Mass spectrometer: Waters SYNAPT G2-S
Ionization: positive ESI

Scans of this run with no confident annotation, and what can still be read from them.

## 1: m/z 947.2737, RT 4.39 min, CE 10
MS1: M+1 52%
- 102.0310 | 3,
- 112.9466 | 3,
- 112.9616 | 4,
- 139.9659 | 3,
- 257.8130 | 4,
- 331.0788 | 100 <C17H15O7+>,
- 332.0886 | 9,
- 493.1594 | 6,
- 513.8241 | 10,
- 539.4133 | 4,
- 628.2633 | 4,
- 658.2645 | 6,
- 785.2117 | 8 <C34H41O21+ loss of C10H10O2>,
- 785.2275 | 9 <C38H41O18+ loss of C6H10O5>,
- 786.2531 | 17,
- 846.8225 | 8,
- 947.2605 | 29,
- 947.2814 | 37 <precursor>
Call: Likely formula C44H51O23 ([M]+, ion C44H51O23+). Likely class: Flavonoids. Confidence 0.74.
Structure candidates, most likely first: Malvidin-3-(p-coumaroyl)-rutinoside-5-glucoside, COc1cc(-c2[o+]c3cc(O)cc(OC4OC(CO)C(O)C(O)C4O)c3cc2OC2OC(COC3OC(C)C(OC(=O)C=Cc4ccc(O)cc4)C(O)C3O)C(O)C(O)C2O)cc(OC)c1O as [M]+ (0.29); COc1cc(-c2oc3cc(=O)cc(OC4OC(CO)C(O)C(O)C4O)c-3cc2OC2OC(COC3OC(C)C(OC(=O)C=Cc4ccc(O)cc4)C(O)C3O)C(O)C(O)C2O)cc(OC)c1O as [M+H]+ (0.06); something else (0.65)

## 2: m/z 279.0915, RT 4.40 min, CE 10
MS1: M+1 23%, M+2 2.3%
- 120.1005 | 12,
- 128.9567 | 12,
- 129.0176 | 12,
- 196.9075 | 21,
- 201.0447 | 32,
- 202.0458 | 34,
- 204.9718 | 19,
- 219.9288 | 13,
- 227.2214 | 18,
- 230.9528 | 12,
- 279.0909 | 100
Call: Tentative composition C18H16OP+. Much of the strong signal is not assigned to this ion.

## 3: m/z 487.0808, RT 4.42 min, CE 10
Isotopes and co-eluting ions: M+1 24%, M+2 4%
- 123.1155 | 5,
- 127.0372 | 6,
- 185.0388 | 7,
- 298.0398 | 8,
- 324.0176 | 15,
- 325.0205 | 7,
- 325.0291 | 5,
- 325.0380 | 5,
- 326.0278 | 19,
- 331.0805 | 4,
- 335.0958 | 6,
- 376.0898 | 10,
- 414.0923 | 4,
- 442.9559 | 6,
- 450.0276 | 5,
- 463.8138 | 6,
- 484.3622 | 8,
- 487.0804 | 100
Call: The ion is C21H20NaO12+.

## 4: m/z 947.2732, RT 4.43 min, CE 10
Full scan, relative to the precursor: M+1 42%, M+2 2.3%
- 307.9014 | 5,
- 315.0443 | 8,
- 331.0781 | 100 <C17H15O7+>,
- 331.1139 | 5,
- 332.0819 | 33,
- 366.0200 | 6,
- 389.7573 | 6,
- 434.7745 | 4,
- 493.1312 | 8 <C23H25O12+>,
- 494.1354 | 5,
- 571.0863 | 8,
- 615.9645 | 4,
- 658.0851 | 8,
- 775.4562 | 6,
- 845.4915 | 18,
- 885.7347 | 13,
- 905.8141 | 11,
- 947.2741 | 94 <precursor>
Call: Likely formula C44H51O23 ([M]+, ion C44H51O23+). Likely class: Flavonoids. Confidence 0.74.
Structure candidates, most likely first: Malvidin-3-(p-coumaroyl)-rutinoside-5-glucoside, COc1cc(-c2[o+]c3cc(O)cc(OC4OC(CO)C(O)C(O)C4O)c3cc2OC2OC(COC3OC(C)C(OC(=O)C=Cc4ccc(O)cc4)C(O)C3O)C(O)C(O)C2O)cc(OC)c1O as [M]+ (0.30); COc1cc(-c2[o+]c3cc(O)cc(OC4OC(CO)C(O)C(O)C4O)c3cc2OC2OC(COC3OC(C)C(O)C(O)C3O)C(O)C(OC(=O)C=Cc3ccc(O)cc3)C2O)cc(OC)c1O as [M]+ (0.19); COc1cc(-c2oc3cc(=O)cc(OC4OC(CO)C(O)C(O)C4O)c-3cc2OC2OC(COC3OC(C)C(OC(=O)C=Cc4ccc(O)cc4)C(O)C3O)C(O)C(O)C2O)cc(OC)c1O as [M+H]+ (0.15); something else (0.36)

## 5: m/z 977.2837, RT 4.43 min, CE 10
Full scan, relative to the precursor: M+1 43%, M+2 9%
- 71.9458 | 9,
- 74.0630 | 9,
- 145.1521 | 10,
- 327.1799 | 26 <C17H27O6+>,
- 331.0748 | 100,
- 331.0837 | 66 <C10H19O12+>,
- 331.1130 | 9,
- 332.1199 | 12 <C25H16O+•>,
- 437.8414 | 9,
- 438.2248 | 9,
- 472.1725 | 9,
- 493.1212 | 10,
- 531.4584 | 9,
- 815.2387 | 33 <C39H43O19+ loss of C6H10O5>,
- 816.2299 | 11 <C35H44O22+•>,
- 864.9721 | 10,
- 977.2750 | 30,
- 977.2921 | 43 <precursor>
Call: Tentative composition C45H53O24+. Confidence 0.57.

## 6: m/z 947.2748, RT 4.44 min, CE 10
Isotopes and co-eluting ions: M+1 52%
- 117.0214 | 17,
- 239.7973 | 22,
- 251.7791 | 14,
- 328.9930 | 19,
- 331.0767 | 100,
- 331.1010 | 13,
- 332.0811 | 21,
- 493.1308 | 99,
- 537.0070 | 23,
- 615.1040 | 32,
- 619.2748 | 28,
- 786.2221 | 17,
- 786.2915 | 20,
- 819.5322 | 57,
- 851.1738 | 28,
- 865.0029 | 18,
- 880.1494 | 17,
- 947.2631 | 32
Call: Likely formula C44H51O23 ([M]+, ion C44H51O23+).

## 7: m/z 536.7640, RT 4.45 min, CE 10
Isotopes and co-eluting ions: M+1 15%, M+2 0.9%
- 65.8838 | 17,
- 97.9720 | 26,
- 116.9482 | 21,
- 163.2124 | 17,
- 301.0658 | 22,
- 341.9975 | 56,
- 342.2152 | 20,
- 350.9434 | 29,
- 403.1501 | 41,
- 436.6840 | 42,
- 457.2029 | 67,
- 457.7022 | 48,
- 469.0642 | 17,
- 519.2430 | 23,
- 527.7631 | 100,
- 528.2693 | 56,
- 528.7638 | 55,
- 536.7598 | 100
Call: Reads as multiply charged ion. This ion alone may not settle the call. Confidence 0.90.

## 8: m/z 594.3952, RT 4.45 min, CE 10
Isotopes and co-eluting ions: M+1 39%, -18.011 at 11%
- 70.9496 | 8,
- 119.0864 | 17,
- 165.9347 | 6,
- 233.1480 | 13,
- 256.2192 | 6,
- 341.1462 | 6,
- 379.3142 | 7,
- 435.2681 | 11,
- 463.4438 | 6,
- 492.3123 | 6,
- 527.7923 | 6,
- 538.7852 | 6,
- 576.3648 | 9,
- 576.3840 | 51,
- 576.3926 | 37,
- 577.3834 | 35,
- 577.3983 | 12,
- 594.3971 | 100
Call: The ion is C33H56NO8+. This scan alone may not settle the call.

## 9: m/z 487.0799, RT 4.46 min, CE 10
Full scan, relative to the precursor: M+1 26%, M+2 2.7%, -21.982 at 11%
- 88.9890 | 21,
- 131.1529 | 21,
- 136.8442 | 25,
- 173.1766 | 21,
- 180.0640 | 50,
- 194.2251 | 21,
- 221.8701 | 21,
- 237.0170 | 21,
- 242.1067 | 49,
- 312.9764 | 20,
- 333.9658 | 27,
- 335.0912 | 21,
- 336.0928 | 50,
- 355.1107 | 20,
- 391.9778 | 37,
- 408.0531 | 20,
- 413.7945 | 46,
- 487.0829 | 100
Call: The ion is C21H20NaO12+. This scan alone may not settle the call. Much of the strong signal is not assigned to this ion.

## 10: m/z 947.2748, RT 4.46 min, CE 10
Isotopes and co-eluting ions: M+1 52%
- 90.0330 | 14,
- 331.0755 | 100,
- 331.0850 | 19 <C10H19O12+>,
- 331.1806 | 26,
- 332.0795 | 47,
- 493.1284 | 66 <C30H21O7+>,
- 493.1431 | 15 <C34H21O4+>,
- 494.1385 | 20 <C23H26O12+•>,
- 501.5420 | 19,
- 533.2061 | 52 <C20H37O16+>,
- 579.7984 | 23,
- 707.5662 | 17,
- 737.9221 | 30,
- 785.2609 | 15 <C39H45O17+ loss of C5H6O6>,
- 786.2287 | 23 <C38H42O18+•>,
- 862.6123 | 22,
- 907.2128 | 16,
- 947.2864 | 19 <precursor>
Call: Likely formula C44H51O23 ([M]+, ion C44H51O23+). Likely class: Flavonoids. Confidence 0.74.
Structure candidates for C44H51O23 [M]+, most likely first: Malvidin-3-(p-coumaroyl)-rutinoside-5-glucoside, COc1cc(-c2[o+]c3cc(O)cc(OC4OC(CO)C(O)C(O)C4O)c3cc2OC2OC(COC3OC(C)C(OC(=O)C=Cc4ccc(O)cc4)C(O)C3O)C(O)C(O)C2O)cc(OC)c1O (0.39); COc1cc(-c2[o+]c3cc(O)cc(OC4OC(CO)C(O)C(O)C4O)c3cc2OC2OC(COC3OC(C)C(O)C(O)C3O)C(O)C(OC(=O)C=Cc3ccc(O)cc3)C2O)cc(OC)c1O (0.10); something else (0.51)

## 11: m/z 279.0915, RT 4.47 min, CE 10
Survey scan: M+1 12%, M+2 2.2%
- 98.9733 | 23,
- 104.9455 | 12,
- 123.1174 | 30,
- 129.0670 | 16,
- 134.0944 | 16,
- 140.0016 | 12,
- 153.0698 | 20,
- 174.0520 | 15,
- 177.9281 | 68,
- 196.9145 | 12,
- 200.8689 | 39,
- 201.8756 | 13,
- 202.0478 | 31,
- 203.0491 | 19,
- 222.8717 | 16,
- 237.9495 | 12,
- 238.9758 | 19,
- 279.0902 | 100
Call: The ion is C18H16OP+. This scan alone may not settle the call. Much of the strong signal is not assigned to this ion.

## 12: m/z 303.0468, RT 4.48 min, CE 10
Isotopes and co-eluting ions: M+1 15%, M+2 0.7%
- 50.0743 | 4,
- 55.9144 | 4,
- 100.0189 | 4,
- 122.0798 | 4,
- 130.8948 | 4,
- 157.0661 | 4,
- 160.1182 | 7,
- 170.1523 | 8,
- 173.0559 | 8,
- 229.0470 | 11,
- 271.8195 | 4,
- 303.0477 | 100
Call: Tentative composition C15H11O7+.

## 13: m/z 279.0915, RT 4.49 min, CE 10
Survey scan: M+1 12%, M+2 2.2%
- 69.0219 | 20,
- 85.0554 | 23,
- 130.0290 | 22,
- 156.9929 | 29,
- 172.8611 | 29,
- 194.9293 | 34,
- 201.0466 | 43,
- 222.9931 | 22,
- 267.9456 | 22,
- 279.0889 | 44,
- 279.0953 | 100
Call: [M+H]+ of C18H15OP; best candidate, uncertain: Triphenylphosphine oxide, O=P(c1ccccc1)(c1ccccc1)c1ccccc1. Much of the strong signal is not assigned to this ion.

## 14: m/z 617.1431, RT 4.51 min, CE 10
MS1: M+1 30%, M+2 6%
- 112.9013 | 1,
- 168.0335 | 1,
- 288.9757 | 1,
- 293.1302 | 1,
- 295.2692 | 1,
- 309.0451 | 1 <C10H13O11+>,
- 331.0967 | 8,
- 332.0955 | 2,
- 383.0381 | 3,
- 395.3829 | 1,
- 407.8308 | 1,
- 450.1944 | 1,
- 471.0826 | 1,
- 492.3298 | 1,
- 549.9715 | 1,
- 559.6647 | 1,
- 590.1533 | 2,
- 617.1416 | 100 <precursor>
Call: Tentatively kaempferol-3-O-rutinoside, CC1OC(OCC2OC(Oc3c(-c4ccc(O)cc4)oc4cc(O)cc(O)c4c3=O)C(O)C(O)C2O)C(O)C(O)C1O or a related isomer (C27H30O15, [M+Na]+). Likely class: Flavonoids. Confidence 0.56.
Structure candidates for C27H30O15 [M+Na]+, most likely first: kaempferol-3-O-rutinoside, CC1OC(OCC2OC(Oc3c(-c4ccc(O)cc4)oc4cc(O)cc(O)c4c3=O)C(O)C(O)C2O)C(O)C(O)C1O (0.56); CC1OC(OC2C(Oc3c(-c4ccc(O)c(O)c4)oc4cccc(O)c4c3=O)OC(CO)C(O)C2O)C(O)C(O)C1O (0.05); Kaempferol-7-O-neohesperidoside, CC1OC(OC2C(Oc3c(-c4ccc(O)cc4)oc4cc(O)cc(O)c4c3=O)OC(CO)C(O)C2O)C(O)C(O)C1O (0.04); Datiscetin-3-O-rutinoside, CC1OC(OCC2OC(Oc3c(-c4ccccc4O)oc4cc(O)cc(O)c4c3=O)C(O)C(O)C2O)C(O)C(O)C1O (0.04); something else (0.31)

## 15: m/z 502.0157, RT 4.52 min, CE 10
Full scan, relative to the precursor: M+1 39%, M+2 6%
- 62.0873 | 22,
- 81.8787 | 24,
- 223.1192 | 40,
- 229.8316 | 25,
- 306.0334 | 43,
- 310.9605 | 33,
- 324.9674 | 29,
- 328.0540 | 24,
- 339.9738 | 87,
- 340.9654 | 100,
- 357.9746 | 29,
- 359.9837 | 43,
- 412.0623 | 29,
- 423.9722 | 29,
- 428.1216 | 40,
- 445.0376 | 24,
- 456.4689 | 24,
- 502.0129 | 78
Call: Precursor loses C6H6 to 423.9722.

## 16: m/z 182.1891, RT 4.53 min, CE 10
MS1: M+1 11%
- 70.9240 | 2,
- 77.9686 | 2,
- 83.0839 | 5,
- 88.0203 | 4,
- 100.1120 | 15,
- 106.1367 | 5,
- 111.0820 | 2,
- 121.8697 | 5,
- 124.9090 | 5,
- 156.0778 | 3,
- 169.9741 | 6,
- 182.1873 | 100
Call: The ion is C12H24N+.

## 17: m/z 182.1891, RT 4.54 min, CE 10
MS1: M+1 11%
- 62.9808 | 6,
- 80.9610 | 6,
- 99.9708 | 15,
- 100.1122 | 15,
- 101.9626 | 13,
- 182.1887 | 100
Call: Tentative composition C12H24N+.

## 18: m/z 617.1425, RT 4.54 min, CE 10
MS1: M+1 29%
- 110.0199 | 22,
- 124.8968 | 7,
- 210.9313 | 13 <CNaO11+>,
- 279.1510 | 22,
- 293.1310 | 8,
- 294.1318 | 9,
- 331.0988 | 21 <C12H20NaO9+>,
- 332.0985 | 12 <C19H17NaO4+•>,
- 355.0490 | 15,
- 367.7053 | 8,
- 450.1059 | 15,
- 456.1792 | 17,
- 458.3348 | 14,
- 509.8082 | 12,
- 509.9267 | 7,
- 556.7262 | 22,
- 617.1375 | 100,
- 617.1512 | 35 <precursor>
Call: Tentative composition C27H30NaO15+. Likely class: Flavonoids. Confidence 0.76.
Structure candidates for C27H30O15 [M+Na]+, most likely first: kaempferol-3-O-rutinoside, CC1OC(OCC2OC(Oc3c(-c4ccc(O)cc4)oc4cc(O)cc(O)c4c3=O)C(O)C(O)C2O)C(O)C(O)C1O (0.17); Veronicastroside, CC1OC(OC2C(Oc3cc(O)c4c(=O)cc(-c5ccc(O)c(O)c5)oc4c3)OC(CO)C(O)C2O)C(O)C(O)C1O (0.06); something else (0.77)

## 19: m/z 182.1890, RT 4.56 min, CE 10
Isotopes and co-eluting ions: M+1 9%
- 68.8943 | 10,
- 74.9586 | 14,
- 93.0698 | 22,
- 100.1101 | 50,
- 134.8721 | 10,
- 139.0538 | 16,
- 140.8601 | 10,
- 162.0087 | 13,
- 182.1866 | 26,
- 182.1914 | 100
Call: The ion is C12H24N+.

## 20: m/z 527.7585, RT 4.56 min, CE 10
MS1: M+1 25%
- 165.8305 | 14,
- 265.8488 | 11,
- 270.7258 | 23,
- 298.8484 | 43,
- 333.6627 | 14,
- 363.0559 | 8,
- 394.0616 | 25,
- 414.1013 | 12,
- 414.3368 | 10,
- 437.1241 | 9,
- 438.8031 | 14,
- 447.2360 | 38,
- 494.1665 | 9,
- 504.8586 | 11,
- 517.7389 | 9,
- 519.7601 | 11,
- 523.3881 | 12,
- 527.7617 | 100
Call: Reads as multiply charged ion. This ion alone may not settle the call. Confidence 0.90.

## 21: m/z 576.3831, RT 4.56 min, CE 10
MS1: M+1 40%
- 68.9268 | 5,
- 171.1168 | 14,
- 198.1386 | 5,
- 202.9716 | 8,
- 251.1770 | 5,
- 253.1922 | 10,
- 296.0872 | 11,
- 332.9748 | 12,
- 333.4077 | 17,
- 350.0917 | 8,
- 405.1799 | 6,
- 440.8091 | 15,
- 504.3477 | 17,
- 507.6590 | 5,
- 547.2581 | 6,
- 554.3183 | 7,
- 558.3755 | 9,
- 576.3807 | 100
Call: The ion is C33H54NO7+. This scan alone may not settle the call.

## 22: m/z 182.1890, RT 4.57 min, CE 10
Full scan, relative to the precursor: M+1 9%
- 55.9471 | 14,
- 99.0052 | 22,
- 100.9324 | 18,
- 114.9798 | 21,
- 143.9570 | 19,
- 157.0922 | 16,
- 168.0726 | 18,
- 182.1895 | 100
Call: The ion is C12H24N+. This scan alone may not settle the call. Much of the strong signal is not assigned to this ion.

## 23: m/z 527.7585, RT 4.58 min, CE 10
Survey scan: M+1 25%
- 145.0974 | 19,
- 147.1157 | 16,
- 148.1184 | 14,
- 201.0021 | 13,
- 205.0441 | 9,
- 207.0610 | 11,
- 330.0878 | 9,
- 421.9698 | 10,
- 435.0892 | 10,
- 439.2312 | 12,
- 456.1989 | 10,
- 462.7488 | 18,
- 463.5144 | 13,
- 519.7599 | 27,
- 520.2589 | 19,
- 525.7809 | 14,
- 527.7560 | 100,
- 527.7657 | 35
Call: Reads as multiply charged ion. This ion alone may not settle the call. Confidence 0.90.

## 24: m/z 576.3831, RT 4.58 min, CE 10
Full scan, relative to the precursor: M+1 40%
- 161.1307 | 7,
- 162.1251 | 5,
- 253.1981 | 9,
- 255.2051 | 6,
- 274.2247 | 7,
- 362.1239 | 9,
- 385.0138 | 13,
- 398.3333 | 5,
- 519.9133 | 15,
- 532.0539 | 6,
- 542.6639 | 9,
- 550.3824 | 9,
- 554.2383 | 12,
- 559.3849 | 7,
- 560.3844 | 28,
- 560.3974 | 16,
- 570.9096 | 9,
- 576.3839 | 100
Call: The ion is C33H54NO7+. This scan alone may not settle the call.

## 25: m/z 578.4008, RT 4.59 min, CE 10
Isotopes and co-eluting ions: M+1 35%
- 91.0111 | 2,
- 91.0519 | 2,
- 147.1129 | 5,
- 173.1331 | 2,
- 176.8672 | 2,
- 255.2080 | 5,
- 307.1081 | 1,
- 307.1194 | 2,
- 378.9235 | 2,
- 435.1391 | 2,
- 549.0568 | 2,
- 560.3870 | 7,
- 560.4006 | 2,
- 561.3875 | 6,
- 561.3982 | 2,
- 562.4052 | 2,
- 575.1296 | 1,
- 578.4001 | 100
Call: Tentative composition C33H56NO7+. This spectrum alone may not be enough to confirm it.
